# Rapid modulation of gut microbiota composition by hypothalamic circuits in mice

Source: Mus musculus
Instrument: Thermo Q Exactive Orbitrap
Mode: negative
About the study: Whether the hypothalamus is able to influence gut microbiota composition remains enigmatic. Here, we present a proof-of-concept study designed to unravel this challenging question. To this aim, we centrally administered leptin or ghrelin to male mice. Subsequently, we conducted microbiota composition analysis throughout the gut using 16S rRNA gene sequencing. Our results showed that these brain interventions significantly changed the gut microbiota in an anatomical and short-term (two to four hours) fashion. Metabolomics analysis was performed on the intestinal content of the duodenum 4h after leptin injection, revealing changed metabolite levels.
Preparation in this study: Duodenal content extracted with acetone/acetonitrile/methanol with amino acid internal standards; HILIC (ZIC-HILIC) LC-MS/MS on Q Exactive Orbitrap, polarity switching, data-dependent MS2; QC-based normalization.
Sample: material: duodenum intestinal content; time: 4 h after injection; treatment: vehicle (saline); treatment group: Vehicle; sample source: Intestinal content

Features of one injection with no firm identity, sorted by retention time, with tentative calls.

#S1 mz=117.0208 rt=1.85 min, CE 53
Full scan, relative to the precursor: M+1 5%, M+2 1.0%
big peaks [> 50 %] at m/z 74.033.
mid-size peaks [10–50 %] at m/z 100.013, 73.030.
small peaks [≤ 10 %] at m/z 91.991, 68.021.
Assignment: Likely inorganic or metal-containing ion. A better scan would help confirm this. (p = 0.78)

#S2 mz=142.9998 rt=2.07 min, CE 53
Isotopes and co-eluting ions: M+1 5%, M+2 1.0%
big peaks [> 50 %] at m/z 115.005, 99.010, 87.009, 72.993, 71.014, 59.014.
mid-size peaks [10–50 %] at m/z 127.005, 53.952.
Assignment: Likely inorganic or metal-containing ion. A better scan would help confirm this. (p = 0.78)

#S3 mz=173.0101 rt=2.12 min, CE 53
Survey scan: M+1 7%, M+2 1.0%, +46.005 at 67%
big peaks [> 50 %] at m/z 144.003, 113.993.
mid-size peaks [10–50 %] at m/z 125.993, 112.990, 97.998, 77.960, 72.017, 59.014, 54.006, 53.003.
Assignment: Mass differences fit C2H4O2 to 112.990. Fragments with one fitting formula: 59.014 C2H3O2-. No confident formula. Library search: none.

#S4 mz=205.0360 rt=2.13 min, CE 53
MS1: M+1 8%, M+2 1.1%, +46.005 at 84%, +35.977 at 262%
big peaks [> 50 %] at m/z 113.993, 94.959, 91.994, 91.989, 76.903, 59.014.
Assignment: Ion formula probably C7H9O7-. Another ion of the same compound would help confirm this. Some main peaks are unassigned, so the spectrum may be mixed.

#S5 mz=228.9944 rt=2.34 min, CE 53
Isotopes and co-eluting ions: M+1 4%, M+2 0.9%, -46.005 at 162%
big peaks [> 50 %] at m/z 115.005, 71.014 [C3H3O2-], 68.996 [CF3-].
mid-size peaks [10–50 %] at m/z 138.097, 91.990.
Assignment: The ion is C4H3F6O4-. Likely class: Organooxygen compounds. A better scan would help confirm this. (p = 0.97)

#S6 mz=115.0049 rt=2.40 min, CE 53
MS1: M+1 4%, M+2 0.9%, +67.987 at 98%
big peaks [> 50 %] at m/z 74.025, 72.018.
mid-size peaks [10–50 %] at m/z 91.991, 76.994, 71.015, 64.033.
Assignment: Mass differences fit CO2 to 71.015. No confident formula. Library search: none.

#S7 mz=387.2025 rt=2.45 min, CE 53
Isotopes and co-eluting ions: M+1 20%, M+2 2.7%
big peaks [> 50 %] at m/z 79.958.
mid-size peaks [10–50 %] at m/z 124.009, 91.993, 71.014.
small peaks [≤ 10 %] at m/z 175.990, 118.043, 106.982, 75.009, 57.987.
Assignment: The ion is C19H31O8-. A better scan would help confirm this. Some main peaks are unassigned, so the spectrum may be mixed.

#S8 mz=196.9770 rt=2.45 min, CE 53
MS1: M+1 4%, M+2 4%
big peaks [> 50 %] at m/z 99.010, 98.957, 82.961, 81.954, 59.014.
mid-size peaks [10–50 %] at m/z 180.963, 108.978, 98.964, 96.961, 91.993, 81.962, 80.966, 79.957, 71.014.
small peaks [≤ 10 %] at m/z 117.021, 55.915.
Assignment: Fragments with one fitting formula: 71.014 C3H3O2-, 59.014 C2H3O2-. No confident formula. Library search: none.
